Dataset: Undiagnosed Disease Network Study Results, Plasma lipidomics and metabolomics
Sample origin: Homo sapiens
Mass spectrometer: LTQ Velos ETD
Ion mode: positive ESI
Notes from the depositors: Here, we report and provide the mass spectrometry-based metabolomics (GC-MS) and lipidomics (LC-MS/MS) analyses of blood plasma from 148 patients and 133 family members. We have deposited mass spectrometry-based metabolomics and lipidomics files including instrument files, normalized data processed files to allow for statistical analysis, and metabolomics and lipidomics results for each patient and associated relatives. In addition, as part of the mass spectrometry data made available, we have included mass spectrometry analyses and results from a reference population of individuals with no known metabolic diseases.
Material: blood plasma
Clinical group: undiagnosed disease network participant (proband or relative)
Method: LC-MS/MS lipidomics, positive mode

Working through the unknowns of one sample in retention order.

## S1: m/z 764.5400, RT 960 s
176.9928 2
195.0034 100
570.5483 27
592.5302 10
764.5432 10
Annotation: Tentative composition C40H79NO10P+. A better scan would help confirm this.

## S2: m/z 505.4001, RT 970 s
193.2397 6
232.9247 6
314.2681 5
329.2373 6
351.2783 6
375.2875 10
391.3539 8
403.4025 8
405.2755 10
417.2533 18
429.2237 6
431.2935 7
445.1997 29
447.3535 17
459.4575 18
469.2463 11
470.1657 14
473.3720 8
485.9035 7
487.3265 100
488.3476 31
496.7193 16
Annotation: Composition C30H53N2O4+; not identified further. A better scan would help confirm this.

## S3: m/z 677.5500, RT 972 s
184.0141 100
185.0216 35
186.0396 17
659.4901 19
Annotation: Tentative composition C37H76N2O6P+. What was isolated is the M+2 isotope of that ion. Estimated probability 0.54.
